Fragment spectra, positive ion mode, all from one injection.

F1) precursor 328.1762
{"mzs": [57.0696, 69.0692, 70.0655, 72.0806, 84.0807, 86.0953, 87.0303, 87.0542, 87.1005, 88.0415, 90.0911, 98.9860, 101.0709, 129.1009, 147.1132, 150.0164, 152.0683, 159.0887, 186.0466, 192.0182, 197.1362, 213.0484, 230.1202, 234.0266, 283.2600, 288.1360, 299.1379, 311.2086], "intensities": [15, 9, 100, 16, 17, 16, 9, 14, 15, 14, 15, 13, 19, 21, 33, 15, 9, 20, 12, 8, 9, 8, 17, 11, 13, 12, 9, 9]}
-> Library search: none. No formula scored well. Small ions: 101.0709 C4H9N2O+, 90.0911 C4H12NO+, 87.0542 C3H7N2O+, 86.0953 C5H12N+, 84.0807 C5H10N+, 72.0806 C4H10N+, 70.0655 C4H8N+, 69.0692 C5H9+, 57.0696 C4H9+. Often a marker: 86.0953 (leucine or isoleucine immonium), 84.0807 (lysine or pipecolate immonium), 70.0655 (proline immonium); isomers are possible.

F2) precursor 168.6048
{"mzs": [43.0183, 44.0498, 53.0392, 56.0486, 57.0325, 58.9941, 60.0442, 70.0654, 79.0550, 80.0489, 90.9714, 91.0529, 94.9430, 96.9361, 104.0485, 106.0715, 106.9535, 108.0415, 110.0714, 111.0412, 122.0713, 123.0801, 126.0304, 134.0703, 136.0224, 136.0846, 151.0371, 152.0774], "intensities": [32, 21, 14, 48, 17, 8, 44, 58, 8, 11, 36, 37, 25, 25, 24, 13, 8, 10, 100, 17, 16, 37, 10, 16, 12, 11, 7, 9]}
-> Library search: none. No formula scored well.

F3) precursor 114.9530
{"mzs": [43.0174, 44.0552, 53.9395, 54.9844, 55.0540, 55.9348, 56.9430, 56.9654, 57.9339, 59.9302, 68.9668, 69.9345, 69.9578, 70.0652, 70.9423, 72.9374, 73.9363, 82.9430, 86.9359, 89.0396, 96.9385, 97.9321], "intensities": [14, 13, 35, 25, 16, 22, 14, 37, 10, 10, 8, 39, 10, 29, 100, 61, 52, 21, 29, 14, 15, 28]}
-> Reads as inorganic or metal-containing ion.

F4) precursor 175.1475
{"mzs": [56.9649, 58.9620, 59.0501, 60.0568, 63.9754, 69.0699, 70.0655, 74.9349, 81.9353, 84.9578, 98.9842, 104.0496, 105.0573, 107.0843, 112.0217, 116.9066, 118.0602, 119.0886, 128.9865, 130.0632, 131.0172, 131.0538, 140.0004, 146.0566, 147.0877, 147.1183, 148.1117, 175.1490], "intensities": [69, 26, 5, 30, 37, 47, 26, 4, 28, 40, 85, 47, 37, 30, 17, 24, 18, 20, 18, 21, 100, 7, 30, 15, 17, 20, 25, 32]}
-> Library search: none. No formula scored well. Mass differences fit C5H8 to 107.0843. Small ions: 69.0699 C5H9+.

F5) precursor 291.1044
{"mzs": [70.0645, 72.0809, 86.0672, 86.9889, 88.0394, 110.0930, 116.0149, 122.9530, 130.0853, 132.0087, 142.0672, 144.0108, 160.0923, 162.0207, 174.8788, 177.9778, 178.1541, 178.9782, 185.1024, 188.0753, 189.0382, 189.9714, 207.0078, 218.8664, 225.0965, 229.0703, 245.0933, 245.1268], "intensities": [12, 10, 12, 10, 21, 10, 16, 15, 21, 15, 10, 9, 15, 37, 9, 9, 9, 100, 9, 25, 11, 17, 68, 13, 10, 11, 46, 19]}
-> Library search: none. No formula scored well. Small ions: 88.0394 C3H6NO2+, 72.0809 C4H10N+, 70.0645 C4H8N+.

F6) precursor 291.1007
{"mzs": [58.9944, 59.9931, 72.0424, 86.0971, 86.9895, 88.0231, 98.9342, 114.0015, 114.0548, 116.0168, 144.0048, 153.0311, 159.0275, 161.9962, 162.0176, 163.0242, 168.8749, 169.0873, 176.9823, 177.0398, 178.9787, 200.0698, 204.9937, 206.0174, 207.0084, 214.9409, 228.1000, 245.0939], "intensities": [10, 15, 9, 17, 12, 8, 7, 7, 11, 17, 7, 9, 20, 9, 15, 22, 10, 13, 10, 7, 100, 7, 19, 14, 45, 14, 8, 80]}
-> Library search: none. No formula scored well. Mass differences fit CH2O2 to 245.0939. Small ions: 114.0548 C5H8NO2+, 86.0971 C5H12N+. Often a marker: 86.0971 (leucine or isoleucine immonium); isomers are possible.

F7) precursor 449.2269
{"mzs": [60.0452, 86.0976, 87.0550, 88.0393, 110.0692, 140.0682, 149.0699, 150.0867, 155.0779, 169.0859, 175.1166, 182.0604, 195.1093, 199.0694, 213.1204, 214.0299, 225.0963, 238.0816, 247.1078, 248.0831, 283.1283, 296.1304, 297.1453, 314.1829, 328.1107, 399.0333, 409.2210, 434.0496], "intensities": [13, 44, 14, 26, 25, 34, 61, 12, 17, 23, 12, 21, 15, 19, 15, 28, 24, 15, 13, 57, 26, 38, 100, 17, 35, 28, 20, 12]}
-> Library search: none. No formula scored well. Small ions: 88.0393 C3H6NO2+, 87.0550 C3H7N2O+, 60.0452 C2H6NO+.

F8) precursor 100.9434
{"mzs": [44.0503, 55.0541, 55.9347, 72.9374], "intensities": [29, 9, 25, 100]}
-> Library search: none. No formula scored well.

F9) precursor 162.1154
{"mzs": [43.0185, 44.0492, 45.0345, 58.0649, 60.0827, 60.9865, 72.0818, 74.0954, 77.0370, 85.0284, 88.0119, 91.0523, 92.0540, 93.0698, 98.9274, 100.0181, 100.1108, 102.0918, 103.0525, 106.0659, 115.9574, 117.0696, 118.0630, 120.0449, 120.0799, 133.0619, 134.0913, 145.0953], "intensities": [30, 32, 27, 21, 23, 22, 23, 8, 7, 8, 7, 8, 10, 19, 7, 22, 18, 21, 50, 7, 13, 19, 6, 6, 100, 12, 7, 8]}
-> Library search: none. No formula scored well. Small ions: 117.0696 C9H9+, 106.0659 C7H8N+, 100.1108 C6H14N+, 93.0698 C7H9+, 72.0818 C4H10N+, 45.0345 C2H5O+.

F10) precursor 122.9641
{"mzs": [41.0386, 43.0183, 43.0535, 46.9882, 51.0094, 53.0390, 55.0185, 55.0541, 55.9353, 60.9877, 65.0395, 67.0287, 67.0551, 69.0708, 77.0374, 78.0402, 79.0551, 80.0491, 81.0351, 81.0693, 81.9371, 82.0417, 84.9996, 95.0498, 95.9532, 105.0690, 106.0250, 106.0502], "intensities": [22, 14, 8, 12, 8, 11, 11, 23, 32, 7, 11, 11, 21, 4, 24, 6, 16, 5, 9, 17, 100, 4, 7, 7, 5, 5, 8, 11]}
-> Probably not a sample metabolite as such: iron adduct ion, FeC3H3N2+.

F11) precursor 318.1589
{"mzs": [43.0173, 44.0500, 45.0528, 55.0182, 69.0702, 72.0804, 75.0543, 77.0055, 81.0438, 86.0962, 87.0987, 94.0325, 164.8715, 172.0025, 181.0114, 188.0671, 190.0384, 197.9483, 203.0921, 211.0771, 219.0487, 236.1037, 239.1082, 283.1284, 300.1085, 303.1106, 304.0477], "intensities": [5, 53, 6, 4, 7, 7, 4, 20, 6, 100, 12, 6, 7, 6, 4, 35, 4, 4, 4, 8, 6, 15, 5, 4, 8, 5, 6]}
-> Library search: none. No formula scored well. Small ions: 86.0962 C5H12N+, 72.0804 C4H10N+, 69.0702 C5H9+, 44.0500 C2H6N+. Often a marker: 86.0962 (leucine or isoleucine immonium); isomers are possible.

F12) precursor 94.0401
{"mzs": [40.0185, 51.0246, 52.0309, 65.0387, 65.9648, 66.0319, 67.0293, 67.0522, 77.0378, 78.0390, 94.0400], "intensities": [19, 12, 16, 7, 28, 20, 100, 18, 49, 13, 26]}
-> Ion formula probably C4H4N3+. This spectrum alone may not be enough to confirm it.

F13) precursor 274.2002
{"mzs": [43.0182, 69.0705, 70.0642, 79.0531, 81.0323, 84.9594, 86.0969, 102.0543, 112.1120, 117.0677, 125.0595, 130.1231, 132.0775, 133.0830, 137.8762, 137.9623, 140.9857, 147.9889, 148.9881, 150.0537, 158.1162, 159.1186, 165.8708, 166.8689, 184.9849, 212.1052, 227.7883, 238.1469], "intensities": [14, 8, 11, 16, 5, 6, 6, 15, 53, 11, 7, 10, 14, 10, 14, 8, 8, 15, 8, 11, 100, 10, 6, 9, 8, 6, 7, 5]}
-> C14H28NO4+; most likely C14H27NO4 as [M+H]+. No structure assigned.
Fragment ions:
  43.0182: C2H3O+
  69.0705: C5H9+
  70.0642: C4H8N+
  79.0531: C6H7+ (C8H21NO4 lost)
  81.0323: C5H5O+ (C9H23NO3 lost)
  86.0969: C5H12N+ (C9H16O4 lost)
  102.0543: C4H8NO2+ (C10H20O2 lost)
  112.1120: C7H14N+ (C7H14O4 lost)
  125.0595: C7H9O2+ (C7H19NO2 lost)
  130.1231: C7H16NO+ (C7H12O3 lost)
  158.1162: C8H16NO2+ (C6H12O2 lost)

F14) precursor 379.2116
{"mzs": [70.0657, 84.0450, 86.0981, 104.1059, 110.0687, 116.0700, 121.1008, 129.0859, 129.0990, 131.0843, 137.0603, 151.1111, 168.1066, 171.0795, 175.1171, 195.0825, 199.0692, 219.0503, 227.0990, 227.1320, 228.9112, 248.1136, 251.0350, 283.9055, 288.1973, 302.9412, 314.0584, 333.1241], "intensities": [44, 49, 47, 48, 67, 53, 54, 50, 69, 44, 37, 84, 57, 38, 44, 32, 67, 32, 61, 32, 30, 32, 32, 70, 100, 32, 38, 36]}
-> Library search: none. No formula scored well. Small ions: 121.1008 C9H13+, 116.0700 C5H10NO2+, 104.1059 C5H14NO+, 84.0450 C4H6NO+, 70.0657 C4H8N+. Often a marker: 104.1059 (choline), 84.0450 (glutamate or glutamine fragment), 70.0657 (proline immonium); isomers are possible.

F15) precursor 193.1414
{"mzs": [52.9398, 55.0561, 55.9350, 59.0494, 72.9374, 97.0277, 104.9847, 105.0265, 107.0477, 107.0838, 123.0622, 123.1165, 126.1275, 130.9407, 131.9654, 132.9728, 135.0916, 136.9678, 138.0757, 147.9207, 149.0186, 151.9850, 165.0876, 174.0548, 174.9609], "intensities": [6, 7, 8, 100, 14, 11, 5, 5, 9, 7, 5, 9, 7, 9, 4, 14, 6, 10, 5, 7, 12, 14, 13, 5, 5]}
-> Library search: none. No formula scored well. Small ions: 126.1275 C8H16N+.

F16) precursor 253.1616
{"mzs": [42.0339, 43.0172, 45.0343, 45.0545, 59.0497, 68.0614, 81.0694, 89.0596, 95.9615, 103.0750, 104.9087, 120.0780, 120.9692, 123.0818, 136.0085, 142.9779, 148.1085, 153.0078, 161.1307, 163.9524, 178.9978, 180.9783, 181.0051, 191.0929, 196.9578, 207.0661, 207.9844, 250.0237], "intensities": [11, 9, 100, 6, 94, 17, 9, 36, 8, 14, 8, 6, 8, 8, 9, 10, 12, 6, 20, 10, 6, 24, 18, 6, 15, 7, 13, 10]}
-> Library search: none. No formula scored well. Small ions: 81.0694 C6H9+, 59.0497 C3H7O+, 45.0343 C2H5O+, 43.0172 C2H3O+, 42.0339 C2H4N+.

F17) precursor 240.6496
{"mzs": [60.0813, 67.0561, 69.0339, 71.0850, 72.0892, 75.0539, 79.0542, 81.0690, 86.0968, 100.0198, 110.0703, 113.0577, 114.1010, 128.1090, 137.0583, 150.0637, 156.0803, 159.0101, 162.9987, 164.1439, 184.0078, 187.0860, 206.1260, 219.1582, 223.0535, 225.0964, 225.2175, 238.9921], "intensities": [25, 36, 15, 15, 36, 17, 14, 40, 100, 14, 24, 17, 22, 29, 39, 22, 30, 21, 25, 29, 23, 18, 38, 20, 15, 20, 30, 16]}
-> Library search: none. No formula scored well.

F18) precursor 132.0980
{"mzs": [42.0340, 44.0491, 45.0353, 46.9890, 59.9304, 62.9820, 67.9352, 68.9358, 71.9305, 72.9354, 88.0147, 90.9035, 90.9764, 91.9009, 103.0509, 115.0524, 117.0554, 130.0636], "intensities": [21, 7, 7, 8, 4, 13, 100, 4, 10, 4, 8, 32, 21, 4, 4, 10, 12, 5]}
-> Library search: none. No formula scored well.

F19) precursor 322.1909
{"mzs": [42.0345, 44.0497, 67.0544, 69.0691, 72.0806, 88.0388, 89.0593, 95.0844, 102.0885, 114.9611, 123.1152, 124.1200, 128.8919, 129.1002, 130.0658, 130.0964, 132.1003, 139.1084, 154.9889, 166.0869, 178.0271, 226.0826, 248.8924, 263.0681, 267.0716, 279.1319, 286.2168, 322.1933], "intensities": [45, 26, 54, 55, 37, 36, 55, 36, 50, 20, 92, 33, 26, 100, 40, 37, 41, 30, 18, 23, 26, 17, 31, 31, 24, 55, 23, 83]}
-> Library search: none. No formula scored well. Small ions: 130.0964 C5H12N3O+, 130.0658 C9H8N+, 89.0593 C4H9O2+, 88.0388 C3H6NO2+, 72.0806 C4H10N+, 69.0691 C5H9+, 67.0544 C5H7+, 44.0497 C2H6N+, 42.0345 C2H4N+. Often a marker: 130.0658 (indole methylene), 89.0593 (polyethylene glycol unit); isomers are possible.

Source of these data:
Source: Homo sapiens
Acquired on: 6545 Q-TOF LC/MS
Title: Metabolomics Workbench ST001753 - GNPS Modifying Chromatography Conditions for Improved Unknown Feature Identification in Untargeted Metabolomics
